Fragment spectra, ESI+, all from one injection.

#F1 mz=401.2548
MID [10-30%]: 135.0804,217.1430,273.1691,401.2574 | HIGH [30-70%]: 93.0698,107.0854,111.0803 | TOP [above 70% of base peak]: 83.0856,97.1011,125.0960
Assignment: Fragments with one fitting formula: 111.0803 C7H11O+, 107.0854 C8H11+, 97.1011 C7H13+, 93.0698 C7H9+, 83.0856 C6H11+. Eluted at 290 s.

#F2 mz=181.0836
LOW [below 10%]: 85.0509 | MID [10-30%]: 111.0664 [C4H7N4+ (C2H2N2O lost)],181.0833 [C6H9N6O+ (precursor)] | TOP [above 70% of base peak]: 153.0882
Assignment: Ion C6H9N6O+, likely [M+H]+ of C6H8N6O; structure open. Eluted at 288 s.

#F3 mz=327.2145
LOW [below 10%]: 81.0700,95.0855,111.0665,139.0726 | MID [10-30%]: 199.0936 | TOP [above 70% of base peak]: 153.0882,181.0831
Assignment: Best ion formula, uncertain: C18H31O5+. This ion alone may not settle the call. Much of the strong signal is not assigned to this ion. Eluted at 287 s.

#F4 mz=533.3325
MID [10-30%]: 107.0856 [C8H11+],245.1378 [C12H21O5+] | HIGH [30-70%]: 83.0856 [C6H11+],97.1011 [C7H13+],111.0803 [C7H11O+],175.0963 [C8H15O4+],189.1118 [C9H17O4+],373.2216 [C19H33O7+],387.2380 [C20H35O7+] | TOP [above 70% of base peak]: 125.0959
Assignment: Best ion formula, uncertain: C27H49O10+. Eluted at 290 s.

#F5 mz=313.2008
LOW [below 10%]: 135.0803,171.1017 [C9H15O3+] | MID [10-30%]: 79.0544 [C6H7+],81.0699 [C6H9+],107.0854 [C8H11+],153.0909 [C9H13O2+] | HIGH [30-70%]: 83.0856 [C6H11+],189.1120 [C9H17O4+] | TOP [above 70% of base peak]: 97.1011 [C7H13+],125.0960
Assignment: Best ion formula, uncertain: C17H29O5+. Eluted at 283 s.

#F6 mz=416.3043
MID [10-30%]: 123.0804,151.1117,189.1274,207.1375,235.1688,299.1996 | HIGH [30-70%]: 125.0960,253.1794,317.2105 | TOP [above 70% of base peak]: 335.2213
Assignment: Fragments with one fitting formula: 151.1117 C10H15O+, 123.0804 C8H11O+. Eluted at 290 s.

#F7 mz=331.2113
MID [10-30%]: 81.0699 [C6H9+],83.0855 [C6H11+],95.0854 [C7H11+],107.0853 [C8H11+],135.0803,153.0901 [C9H13O2+],161.0957 [C11H13O+] | HIGH [30-70%]: 97.1010 [C7H13+] | TOP [above 70% of base peak]: 125.0960,189.1119 [C9H17O4+]
Assignment: Ion C17H31O6+, likely [M+H]+ of C17H30O6; structure open. Eluted at 284 s.

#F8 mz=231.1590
HIGH [30-70%]: 81.0698 [C6H9+],111.0802 [C7H11O+],121.1011 [C9H13+],131.0855 [C10H11+],143.0853 [C11H11+ (CH12O4 lost)],145.1009 [C11H13+ (CH10O4 lost)],171.1165,213.1271 | TOP [above 70% of base peak]: 83.0857 [C6H11+],173.0959
Assignment: Ion C12H23O4+, likely [M+H]+ of C12H22O4; structure open. Eluted at 283 s.

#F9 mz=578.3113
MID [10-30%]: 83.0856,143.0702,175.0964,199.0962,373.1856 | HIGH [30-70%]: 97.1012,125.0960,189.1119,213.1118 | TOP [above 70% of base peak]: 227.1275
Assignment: Fragments with one fitting formula: 143.0702 C7H11O3+, 97.1012 C7H13+, 83.0856 C6H11+. Formula candidates: C29H49NNaO7S+ 0.08. Eluted at 282 s.

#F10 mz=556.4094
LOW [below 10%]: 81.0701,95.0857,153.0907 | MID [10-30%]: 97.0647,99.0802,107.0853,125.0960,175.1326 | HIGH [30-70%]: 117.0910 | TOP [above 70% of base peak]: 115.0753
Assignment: Fragments with one fitting formula: 117.0910 C6H13O2+, 115.0753 C6H11O2+, 107.0853 C8H11+, 99.0802 C6H11O+, 97.0647 C6H9O+, 95.0857 C7H11+, 81.0701 C6H9+. Formula candidates: C33H54N3O4+ 0.45. Eluted at 288 s.

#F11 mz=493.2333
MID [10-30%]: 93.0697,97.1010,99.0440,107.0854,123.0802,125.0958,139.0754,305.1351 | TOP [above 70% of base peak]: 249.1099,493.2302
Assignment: Fragments with one fitting formula: 139.0754 C8H11O2+, 123.0802 C8H11O+, 107.0854 C8H11+, 99.0440 C5H7O2+, 97.1010 C7H13+, 93.0697 C7H9+. Eluted at 282 s.

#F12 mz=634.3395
MID [10-30%]: 97.1011 [C7H13+],245.1380 [C12H21O5+],415.2321 [C21H35O8+],581.2939 [C30H45O11+ (2 H2O + NH3 lost)] | HIGH [30-70%]: 125.0960,139.0752 [C8H11O2+],167.0702 [C9H11O3+],189.1120 [C9H17O4+],411.2006 [C21H31O8+] | TOP [above 70% of base peak]: 227.1276 [C12H19O4+]
Assignment: Best ion formula, uncertain: C30H52NO13+. Eluted at 288 s.

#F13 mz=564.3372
MID [10-30%]: 341.1953 [C18H29O6+],369.2274 [C20H33O6+] | HIGH [30-70%]: 83.0855 [C6H11+],97.1012 [C7H13+],143.0702 [C7H11O3+],245.1380 [C12H21O5+],511.2896 [C27H43O9+ (2 H2O + NH3 lost)] | TOP [above 70% of base peak]: 125.0959,189.1120 [C9H17O4+],227.1275 [C12H19O4+]
Assignment: Best ion formula, uncertain: C27H50NO11+. Eluted at 286 s.

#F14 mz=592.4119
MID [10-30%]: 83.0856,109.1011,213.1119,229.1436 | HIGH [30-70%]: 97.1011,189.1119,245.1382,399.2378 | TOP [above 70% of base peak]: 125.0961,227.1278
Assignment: Fragments with one fitting formula: 109.1011 C8H13+, 97.1011 C7H13+, 83.0856 C6H11+. Eluted at 289 s.

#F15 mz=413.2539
HIGH [30-70%]: 83.0856 [C6H11+],107.0854 [C8H11+],133.1011 [C10H13+],189.1120 [C9H17O4+],227.1277 [C12H19O4+] | TOP [above 70% of base peak]: 81.0700 [C6H9+],97.1011 [C7H13+],123.1167 [C9H15+],125.0960,413.2535 [C22H37O7+ (precursor)]
Assignment: Best ion formula, uncertain: C22H37O7+. Eluted at 284 s.

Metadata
Source given for the study: Homo sapiens
Mass spectrometer: Q Exactive
Study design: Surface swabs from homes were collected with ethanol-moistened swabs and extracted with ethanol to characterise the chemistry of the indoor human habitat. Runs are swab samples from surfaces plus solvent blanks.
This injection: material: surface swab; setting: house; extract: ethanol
Data set: Homechem LCMS data
Tags: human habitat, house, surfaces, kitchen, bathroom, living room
